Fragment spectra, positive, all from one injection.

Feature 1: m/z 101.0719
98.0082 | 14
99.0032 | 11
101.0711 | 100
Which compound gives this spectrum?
Ion formula probably C4H9N2O+. It comes off at 9.1 min.

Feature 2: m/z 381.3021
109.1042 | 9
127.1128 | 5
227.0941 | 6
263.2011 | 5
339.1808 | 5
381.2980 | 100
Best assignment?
Ion formula probably C21H42NaO4+. Another ion of the same compound would help confirm this. It comes off at 7.9 min.

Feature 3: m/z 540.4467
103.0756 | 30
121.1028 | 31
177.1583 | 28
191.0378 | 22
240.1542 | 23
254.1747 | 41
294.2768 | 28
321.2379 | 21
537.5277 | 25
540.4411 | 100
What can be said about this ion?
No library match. Formula: undetermined. Small ions: 121.1028 C9H13+. It comes off at 8.1 min.

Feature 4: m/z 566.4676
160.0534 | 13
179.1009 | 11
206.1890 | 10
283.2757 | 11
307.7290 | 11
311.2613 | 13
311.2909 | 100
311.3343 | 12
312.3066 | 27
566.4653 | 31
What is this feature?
Ion formula C30H64NO8+; adduct and structure open. A better scan would help confirm this. It comes off at 8.2 min.

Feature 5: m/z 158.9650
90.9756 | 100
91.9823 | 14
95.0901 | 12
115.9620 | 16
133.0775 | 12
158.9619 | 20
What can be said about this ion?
Reads as salt cluster ion (C2H2O4Na3+). A better scan would help confirm this. Confidence 0.95. It comes off at 9.8 min.

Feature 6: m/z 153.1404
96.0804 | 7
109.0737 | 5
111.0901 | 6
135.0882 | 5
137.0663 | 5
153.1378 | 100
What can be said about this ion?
Ion formula probably C9H17N2+. A better scan would help confirm this. It comes off at 10.0 min.

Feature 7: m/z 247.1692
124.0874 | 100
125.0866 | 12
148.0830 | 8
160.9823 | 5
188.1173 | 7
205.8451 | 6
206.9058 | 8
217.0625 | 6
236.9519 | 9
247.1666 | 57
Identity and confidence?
Ion formula probably C16H23O2+. A better scan would help confirm this. Confidence 0.77. It comes off at 10.0 min.

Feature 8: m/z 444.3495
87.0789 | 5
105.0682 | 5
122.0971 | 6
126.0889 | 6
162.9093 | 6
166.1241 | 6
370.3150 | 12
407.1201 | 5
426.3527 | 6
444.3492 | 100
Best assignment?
Ion formula probably C28H46NO3+. A better scan would help confirm this. It comes off at 7.8 min.

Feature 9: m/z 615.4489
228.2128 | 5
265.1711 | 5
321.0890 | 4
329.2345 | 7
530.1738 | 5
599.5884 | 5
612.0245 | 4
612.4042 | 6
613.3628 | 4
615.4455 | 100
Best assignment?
Ion formula C32H64NaO9+; adduct and structure open. Another ion of the same compound would help confirm this. It comes off at 8.2 min.

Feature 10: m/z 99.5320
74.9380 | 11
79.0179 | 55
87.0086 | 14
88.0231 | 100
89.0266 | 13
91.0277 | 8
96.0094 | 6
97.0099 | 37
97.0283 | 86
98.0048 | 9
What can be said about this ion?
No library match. Formula: undetermined. It comes off at 10.0 min.

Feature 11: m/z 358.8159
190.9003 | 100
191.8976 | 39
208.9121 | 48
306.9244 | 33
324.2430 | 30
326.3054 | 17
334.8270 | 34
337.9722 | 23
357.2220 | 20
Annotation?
Likely inorganic or metal-containing ion. A better scan would help confirm this. Confidence 0.62. It comes off at 9.1 min.

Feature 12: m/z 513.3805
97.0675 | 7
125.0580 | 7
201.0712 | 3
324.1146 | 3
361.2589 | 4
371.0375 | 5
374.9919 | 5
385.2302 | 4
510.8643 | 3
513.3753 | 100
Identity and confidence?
Ion formula C27H54NaO7+; adduct and structure open. Another ion of the same compound would help confirm this. It comes off at 7.9 min.

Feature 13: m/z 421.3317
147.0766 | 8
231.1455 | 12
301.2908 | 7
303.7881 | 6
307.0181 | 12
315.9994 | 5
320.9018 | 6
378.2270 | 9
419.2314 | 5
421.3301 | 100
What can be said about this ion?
Ion formula probably C24H46NaO4+. Another ion of the same compound would help confirm this. It comes off at 8.2 min.

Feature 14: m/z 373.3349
109.1037 | 22
117.0910 | 66 <C6H13O2+>
139.1448 | 17
162.9077 | 24
286.0133 | 12
297.2793 | 100 <C19H37O2+ (loss of C3H8O2)>
297.8249 | 3
298.2873 | 21
355.3217 | 12 <C22H43O3+ (loss of H2O)>
Which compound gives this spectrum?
Ion formula probably C22H45O4+. A better scan would help confirm this. Confidence 0.67. It comes off at 8.2 min.

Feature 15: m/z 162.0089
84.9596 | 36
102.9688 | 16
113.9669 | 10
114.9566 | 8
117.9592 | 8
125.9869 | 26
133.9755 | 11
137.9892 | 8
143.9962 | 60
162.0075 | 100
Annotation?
Likely inorganic or metal-containing ion. Confidence 0.80. It comes off at 10.0 min.

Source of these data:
Organism: Homo sapiens
Mass spectrometer: maXis
Method: C18 reverse phase, ESI positive, maXis
Extract: ethanol-water 1:1
Material: facial skin swab
Clinical group: healthy
Data set: Shiseido skin samples
